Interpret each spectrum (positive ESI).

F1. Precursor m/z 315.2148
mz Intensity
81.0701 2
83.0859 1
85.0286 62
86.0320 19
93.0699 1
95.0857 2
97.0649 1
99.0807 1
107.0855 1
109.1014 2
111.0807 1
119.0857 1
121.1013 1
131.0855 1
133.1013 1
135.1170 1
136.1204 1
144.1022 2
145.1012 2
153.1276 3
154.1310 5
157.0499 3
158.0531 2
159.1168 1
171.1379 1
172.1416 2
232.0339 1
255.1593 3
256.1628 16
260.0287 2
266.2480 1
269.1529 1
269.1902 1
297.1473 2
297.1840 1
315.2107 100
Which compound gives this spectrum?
Small ions: 85.0286 C4H5O2+. Retention 8.0 min.

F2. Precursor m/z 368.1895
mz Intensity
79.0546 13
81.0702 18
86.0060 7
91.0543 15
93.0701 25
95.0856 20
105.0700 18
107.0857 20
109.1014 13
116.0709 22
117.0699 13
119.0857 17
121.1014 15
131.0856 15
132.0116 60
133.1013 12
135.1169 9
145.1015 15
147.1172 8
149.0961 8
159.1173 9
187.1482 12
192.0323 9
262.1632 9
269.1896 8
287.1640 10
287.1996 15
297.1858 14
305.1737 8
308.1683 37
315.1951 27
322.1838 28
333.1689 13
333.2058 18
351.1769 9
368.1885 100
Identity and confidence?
Ion C19H30NO4S+, likely [M+H]+ of C19H29NO4S; structure open. (p = 0.86). Retention 8.2 min.
Fragment ions: 368.1885 C19H30NO4S+ precursor; 322.1838 C18H28NO2S+ loss of CH2O2; 308.1683 C17H26NO2S+ loss of C2H4O2; 287.1640 C18H23O3+ loss of CH7NOS; 269.1896 C19H25O+ loss of H5NO3S; 262.1632 C16H24NS+; 192.0323 C6H10NO4S+; 187.1482 C14H19+; 159.1173 C12H15+; 149.0961 C10H13O+; 147.1172 C11H15+; 145.1015 C11H13+; 135.1169 C10H15+; 132.0116 C4H6NO2S+; 131.0856 C10H11+; 121.1014 C9H13+; 119.0857 C9H11+; 117.0699 C9H9+; 116.0709 C5H10NO2+; 109.1014 C8H13+; 107.0857 C8H11+; 105.0700 C8H9+; 95.0856 C7H11+; 93.0701 C7H9+; 91.0543 C7H7+; 86.0060 C3H4NS+; 81.0702 C6H9+; 79.0546 C6H7+

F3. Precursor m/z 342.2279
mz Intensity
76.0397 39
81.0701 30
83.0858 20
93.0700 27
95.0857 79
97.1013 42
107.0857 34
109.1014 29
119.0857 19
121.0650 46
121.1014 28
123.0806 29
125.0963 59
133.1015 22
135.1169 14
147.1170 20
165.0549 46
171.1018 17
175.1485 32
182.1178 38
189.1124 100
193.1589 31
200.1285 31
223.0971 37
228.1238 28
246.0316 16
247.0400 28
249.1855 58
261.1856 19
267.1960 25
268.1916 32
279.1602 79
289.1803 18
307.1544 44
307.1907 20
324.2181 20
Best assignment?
A weak lead: FA 16:2;O2 amide of glycine, C18H31NO5, [M+H]+. (p = 0.52). Retention 8.2 min.
Fragment ions: 324.2181 C18H30NO4+ loss of H2O; 307.1907 C18H27O4+ loss of H2O + NH3; 289.1803 C18H25O3+ loss of 2 H2O + NH3; 279.1602 C16H23O4+ loss of C2H9NO; 268.1916 C15H26NO3+ loss of C3H6O2; 267.1960 C16H27O3+ loss of C2H5NO2; 261.1856 C17H25O2+ loss of CH7NO3; 249.1855 C16H25O2+ loss of C2H7NO3; 228.1238 C11H18NO4+; 200.1285 C10H18NO3+; 193.1589 C13H21O+; 189.1124 C9H17O4+; 182.1178 C10H16NO2+; 175.1485 C13H19+; 171.1018 C9H15O3+; 165.0549 C9H9O3+; 147.1170 C11H15+; 135.1169 C10H15+; 125.0963 C8H13O+; 123.0806 C8H11O+; 121.1014 C9H13+; 121.0650 C8H9O+; 119.0857 C9H11+; 109.1014 C8H13+; 107.0857 C8H11+; 97.1013 C7H13+; 95.0857 C7H11+; 93.0700 C7H9+; 83.0858 C6H11+; 81.0701 C6H9+; 76.0397 C2H6NO2+

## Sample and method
Source given for the study: environmental samples
Mass spectrometer: Q Exactive
Study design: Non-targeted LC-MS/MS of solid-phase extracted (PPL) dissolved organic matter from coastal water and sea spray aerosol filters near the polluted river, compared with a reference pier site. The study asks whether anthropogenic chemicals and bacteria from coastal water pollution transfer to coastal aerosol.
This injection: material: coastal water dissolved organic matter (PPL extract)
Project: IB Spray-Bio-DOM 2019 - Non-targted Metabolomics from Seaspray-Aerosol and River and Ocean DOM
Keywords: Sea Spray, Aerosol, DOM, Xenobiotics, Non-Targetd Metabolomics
